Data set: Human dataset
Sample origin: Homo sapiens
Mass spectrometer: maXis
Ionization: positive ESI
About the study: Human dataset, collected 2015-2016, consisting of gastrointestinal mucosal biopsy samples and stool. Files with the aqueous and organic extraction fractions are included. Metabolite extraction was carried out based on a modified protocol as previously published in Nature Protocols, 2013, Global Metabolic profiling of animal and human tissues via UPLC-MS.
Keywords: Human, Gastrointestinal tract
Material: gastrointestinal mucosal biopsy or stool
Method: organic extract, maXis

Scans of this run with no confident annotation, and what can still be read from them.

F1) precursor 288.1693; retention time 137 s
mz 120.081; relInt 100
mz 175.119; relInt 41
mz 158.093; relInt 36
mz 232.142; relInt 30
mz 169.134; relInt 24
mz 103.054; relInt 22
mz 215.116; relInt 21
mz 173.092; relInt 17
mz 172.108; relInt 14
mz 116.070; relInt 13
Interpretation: By mass alone: 120.081 C8H10N+, 116.070 C5H10NO2+. Commonly read as 120.081 (phenylalanine immonium), though other structures fit.

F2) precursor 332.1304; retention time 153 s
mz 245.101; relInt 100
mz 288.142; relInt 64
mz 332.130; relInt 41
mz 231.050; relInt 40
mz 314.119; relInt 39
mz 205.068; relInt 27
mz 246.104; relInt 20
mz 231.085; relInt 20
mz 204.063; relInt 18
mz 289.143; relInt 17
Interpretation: Formula candidates: C12H23NNaO8+ 0.56. If right, neutral C12H23NO8, [M+Na]+. Assuming C12H23NNaO8+: peaks explained: 314.119 C12H21NNaO7+, 288.142 C11H23NNaO6+, 205.068 C6H14NaO6+. Mass differences fit H2O to 314.119, CO2 to 288.142.

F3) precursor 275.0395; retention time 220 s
mz 158.977; relInt 100; ion C7H5Cl2+
mz 160.974; relInt 35
mz 159.981; relInt 20
mz 129.067; relInt 15
mz 123.000; relInt 9; ion C7H4Cl+
mz 128.065; relInt 9
mz 140.995; relInt 7
mz 231.168; relInt 6
mz 208.890; relInt 6
mz 119.081; relInt 6
Interpretation: Tentative composition C16H13Cl2+. This scan alone may not settle the call. Estimated probability 0.77.

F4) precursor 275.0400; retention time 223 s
mz 158.977; relInt 100; ion C7H5Cl2+
mz 160.974; relInt 47
mz 129.071; relInt 11; ion C10H9+
mz 159.980; relInt 11
mz 123.001; relInt 9; ion C7H4Cl+
mz 128.062; relInt 8
mz 161.977; relInt 5
mz 212.037; relInt 3
mz 134.958; relInt 3
Interpretation: Tentative composition C16H13Cl2+. Estimated probability 0.65.

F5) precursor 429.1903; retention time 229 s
mz 133.064; relInt 100; ion C9H9O+
mz 105.068; relInt 27
mz 235.138; relInt 13
mz 241.104; relInt 11
mz 337.197; relInt 11
mz 202.038; relInt 11
mz 274.162; relInt 11
mz 179.130; relInt 11; ion C8H19O4+
mz 194.058; relInt 11
mz 210.067; relInt 11
Interpretation: Ion formula C24H29O7+; adduct and structure open. This scan alone may not settle the call. Estimated probability 0.90.

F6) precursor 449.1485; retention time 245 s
mz 337.023; relInt 100; ion C11H15O8P2+
mz 393.086; relInt 96; ion C15H23O8P2+ (loss of C4H8)
mz 338.026; relInt 27
mz 163.016; relInt 21; ion C5H8O4P+
mz 394.089; relInt 19
mz 141.070; relInt 12; ion C11H9+
mz 175.016; relInt 10; ion C6H8O4P+
mz 337.081; relInt 9
mz 227.046; relInt 7; ion C10H12O4P+
mz 339.035; relInt 7
Interpretation: Tentative composition C19H31O8P2+. This scan alone may not settle the call. Estimated probability 0.69.
Candidates for C19H30O8P2 [M+H]+, with the chance of each: 0.32 CC(C)(C)c1ccc(OP2(=O)OCC3(COP(=O)(O)OC3)CO2)c(C(C)(C)C)c1; 0.68 none of these

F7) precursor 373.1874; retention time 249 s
mz 261.063; relInt 100; ion C11H9N4O4+
mz 274.117; relInt 51; ion C14H16N3O3+ (loss of C5H9NO)
mz 317.125; relInt 32; ion C15H17N4O4+ (loss of C4H8)
mz 262.061; relInt 19
mz 373.188; relInt 16; ion precursor
mz 257.092; relInt 14; ion C14H13N2O3+
mz 167.022; relInt 14
mz 260.184; relInt 13
mz 300.100; relInt 12; ion C15H14N3O4+ (loss of C4H11N)
mz 214.090; relInt 12
Interpretation: Likely formula C19H24N4O4 ([M+H]+, ion C19H25N4O4+). Estimated probability 0.83.

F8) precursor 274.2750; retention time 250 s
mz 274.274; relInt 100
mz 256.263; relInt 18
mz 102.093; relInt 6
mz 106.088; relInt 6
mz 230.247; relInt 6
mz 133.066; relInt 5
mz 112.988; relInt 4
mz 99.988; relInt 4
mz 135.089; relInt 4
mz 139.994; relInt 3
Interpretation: Tentative composition C16H36NO2+.
